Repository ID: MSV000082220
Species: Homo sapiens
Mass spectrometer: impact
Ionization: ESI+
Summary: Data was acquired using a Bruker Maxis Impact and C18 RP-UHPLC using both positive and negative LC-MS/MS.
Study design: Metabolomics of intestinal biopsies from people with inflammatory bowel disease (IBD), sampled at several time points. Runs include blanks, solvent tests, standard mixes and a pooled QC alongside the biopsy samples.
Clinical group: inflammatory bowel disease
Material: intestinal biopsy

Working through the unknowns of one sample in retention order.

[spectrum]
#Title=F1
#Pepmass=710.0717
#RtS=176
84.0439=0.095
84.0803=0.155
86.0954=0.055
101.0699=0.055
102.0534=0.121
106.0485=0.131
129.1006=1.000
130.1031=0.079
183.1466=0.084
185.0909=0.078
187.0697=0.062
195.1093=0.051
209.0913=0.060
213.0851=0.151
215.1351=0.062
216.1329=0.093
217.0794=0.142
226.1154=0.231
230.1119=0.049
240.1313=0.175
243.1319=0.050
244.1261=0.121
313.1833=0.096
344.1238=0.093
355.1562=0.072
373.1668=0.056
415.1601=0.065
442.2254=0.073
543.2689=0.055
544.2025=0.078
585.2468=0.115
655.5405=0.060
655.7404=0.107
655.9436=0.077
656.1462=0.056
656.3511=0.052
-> Small ions: 106.0485 C3H8NO3+, 102.0534 C4H8NO2+, 101.0699 C4H9N2O+, 86.0954 C5H12N+, 84.0803 C5H10N+. Often a marker: 84.0803 (lysine or pipecolate immonium); isomers are possible. Formula: undetermined. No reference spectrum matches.

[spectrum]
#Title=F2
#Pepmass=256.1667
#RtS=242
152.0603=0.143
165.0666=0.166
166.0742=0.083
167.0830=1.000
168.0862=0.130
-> Ranked ion formulas (unconfirmed): C10H27NO4P+, score 0.14. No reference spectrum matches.

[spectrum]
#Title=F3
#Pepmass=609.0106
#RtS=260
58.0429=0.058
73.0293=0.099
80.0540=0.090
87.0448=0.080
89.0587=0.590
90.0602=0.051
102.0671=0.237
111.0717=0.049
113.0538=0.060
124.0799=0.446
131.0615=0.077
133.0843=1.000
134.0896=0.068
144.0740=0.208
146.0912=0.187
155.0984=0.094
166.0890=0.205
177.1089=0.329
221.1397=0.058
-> Small ions: 89.0587 C4H9O2+, 87.0448 C4H7O2+, 73.0293 C3H5O2+. Often a marker: 89.0587 (polyethylene glycol unit); isomers are possible. Formula: undetermined. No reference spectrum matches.

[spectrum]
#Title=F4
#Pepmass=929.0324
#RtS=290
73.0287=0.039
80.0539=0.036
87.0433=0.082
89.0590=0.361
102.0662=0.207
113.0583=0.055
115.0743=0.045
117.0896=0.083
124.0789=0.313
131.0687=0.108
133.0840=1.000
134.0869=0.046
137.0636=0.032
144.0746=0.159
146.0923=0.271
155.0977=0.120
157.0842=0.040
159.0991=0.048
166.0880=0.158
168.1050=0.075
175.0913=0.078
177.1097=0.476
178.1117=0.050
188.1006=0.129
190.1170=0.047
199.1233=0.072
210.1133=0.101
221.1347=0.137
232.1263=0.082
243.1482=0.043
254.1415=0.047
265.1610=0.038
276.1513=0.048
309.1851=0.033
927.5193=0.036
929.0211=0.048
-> Small ions: 144.0746 C5H10N3O2+, 89.0590 C4H9O2+, 87.0433 C4H7O2+. Often a marker: 89.0590 (polyethylene glycol unit); isomers are possible. Formula: undetermined. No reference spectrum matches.

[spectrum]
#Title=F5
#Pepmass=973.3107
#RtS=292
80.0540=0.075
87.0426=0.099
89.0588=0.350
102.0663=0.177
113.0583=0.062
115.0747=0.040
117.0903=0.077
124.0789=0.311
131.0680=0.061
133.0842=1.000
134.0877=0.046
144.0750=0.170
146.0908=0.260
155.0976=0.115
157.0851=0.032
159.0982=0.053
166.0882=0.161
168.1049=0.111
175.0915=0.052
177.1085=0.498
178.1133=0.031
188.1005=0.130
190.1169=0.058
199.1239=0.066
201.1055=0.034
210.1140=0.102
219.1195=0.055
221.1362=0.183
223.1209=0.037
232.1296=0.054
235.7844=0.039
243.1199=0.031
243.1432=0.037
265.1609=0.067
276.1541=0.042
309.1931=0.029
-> Small ions: 89.0588 C4H9O2+, 87.0426 C4H7O2+. Often a marker: 89.0588 (polyethylene glycol unit); isomers are possible. Formula: undetermined. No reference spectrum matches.

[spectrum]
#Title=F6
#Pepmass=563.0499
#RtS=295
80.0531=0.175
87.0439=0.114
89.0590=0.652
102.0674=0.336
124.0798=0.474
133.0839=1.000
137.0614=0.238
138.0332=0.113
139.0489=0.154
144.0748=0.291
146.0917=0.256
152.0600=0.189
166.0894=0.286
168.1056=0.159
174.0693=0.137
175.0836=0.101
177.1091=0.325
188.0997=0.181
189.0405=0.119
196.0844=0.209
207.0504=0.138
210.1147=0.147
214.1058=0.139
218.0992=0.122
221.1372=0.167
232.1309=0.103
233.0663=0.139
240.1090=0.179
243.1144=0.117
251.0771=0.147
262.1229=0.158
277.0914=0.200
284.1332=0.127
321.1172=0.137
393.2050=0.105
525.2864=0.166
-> Small ions: 144.0748 C5H10N3O2+, 89.0590 C4H9O2+, 87.0439 C4H7O2+. Often a marker: 89.0590 (polyethylene glycol unit); isomers are possible. Formula: undetermined. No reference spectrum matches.

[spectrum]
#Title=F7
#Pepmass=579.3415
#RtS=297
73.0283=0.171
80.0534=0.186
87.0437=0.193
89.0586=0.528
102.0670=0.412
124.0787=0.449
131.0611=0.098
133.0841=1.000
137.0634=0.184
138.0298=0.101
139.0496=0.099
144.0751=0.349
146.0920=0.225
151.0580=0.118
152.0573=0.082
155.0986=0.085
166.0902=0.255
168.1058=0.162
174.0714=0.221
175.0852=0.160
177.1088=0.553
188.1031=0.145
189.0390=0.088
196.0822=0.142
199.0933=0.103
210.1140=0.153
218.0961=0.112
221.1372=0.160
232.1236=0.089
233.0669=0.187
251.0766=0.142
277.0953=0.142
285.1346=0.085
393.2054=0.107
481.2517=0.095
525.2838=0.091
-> Small ions: 89.0586 C4H9O2+, 87.0437 C4H7O2+, 73.0283 C3H5O2+. Often a marker: 89.0586 (polyethylene glycol unit); isomers are possible. Formula: undetermined. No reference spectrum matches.

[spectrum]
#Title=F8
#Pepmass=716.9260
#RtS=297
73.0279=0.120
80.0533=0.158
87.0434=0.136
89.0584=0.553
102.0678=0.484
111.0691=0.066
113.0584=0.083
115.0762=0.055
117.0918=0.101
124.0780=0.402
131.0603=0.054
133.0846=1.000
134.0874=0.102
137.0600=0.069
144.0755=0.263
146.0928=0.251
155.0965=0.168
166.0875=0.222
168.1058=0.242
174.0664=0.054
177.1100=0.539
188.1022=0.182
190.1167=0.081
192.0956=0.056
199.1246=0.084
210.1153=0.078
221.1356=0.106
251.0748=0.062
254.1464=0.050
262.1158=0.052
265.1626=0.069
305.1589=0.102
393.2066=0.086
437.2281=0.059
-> Small ions: 89.0584 C4H9O2+, 87.0434 C4H7O2+, 73.0279 C3H5O2+. Often a marker: 89.0584 (polyethylene glycol unit); isomers are possible. Formula: undetermined. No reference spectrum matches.

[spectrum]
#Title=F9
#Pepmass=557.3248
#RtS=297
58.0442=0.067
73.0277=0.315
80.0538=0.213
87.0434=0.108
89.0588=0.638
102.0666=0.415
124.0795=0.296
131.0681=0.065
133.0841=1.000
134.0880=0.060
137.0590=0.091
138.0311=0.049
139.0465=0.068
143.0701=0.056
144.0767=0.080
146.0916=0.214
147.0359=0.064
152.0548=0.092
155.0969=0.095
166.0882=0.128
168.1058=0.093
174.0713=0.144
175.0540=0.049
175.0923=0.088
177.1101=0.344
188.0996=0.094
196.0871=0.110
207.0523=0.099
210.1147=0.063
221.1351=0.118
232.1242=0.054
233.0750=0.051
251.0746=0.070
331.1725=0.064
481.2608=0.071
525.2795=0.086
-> Small ions: 89.0588 C4H9O2+, 87.0434 C4H7O2+, 73.0277 C3H5O2+. Often a marker: 89.0588 (polyethylene glycol unit); isomers are possible. Formula: undetermined. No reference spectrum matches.

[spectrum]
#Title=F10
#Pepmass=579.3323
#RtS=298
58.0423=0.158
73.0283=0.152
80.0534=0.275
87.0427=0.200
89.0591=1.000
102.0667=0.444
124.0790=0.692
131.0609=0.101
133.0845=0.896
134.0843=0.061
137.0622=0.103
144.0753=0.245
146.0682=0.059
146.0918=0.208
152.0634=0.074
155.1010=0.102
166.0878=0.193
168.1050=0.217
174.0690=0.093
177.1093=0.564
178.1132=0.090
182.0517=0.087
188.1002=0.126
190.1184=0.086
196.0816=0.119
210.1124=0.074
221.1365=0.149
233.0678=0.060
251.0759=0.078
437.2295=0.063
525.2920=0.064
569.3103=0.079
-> Small ions: 89.0591 C4H9O2+, 87.0427 C4H7O2+, 73.0283 C3H5O2+. Often a marker: 89.0591 (polyethylene glycol unit); isomers are possible. Formula: undetermined. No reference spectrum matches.

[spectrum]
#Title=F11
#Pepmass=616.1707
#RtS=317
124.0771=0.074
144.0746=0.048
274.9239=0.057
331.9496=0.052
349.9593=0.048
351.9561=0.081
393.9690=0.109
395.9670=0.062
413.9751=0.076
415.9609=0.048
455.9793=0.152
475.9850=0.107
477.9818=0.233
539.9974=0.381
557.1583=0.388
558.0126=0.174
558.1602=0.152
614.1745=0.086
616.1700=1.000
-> Small ions: 144.0746 C5H10N3O2+. Formula: undetermined. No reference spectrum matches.
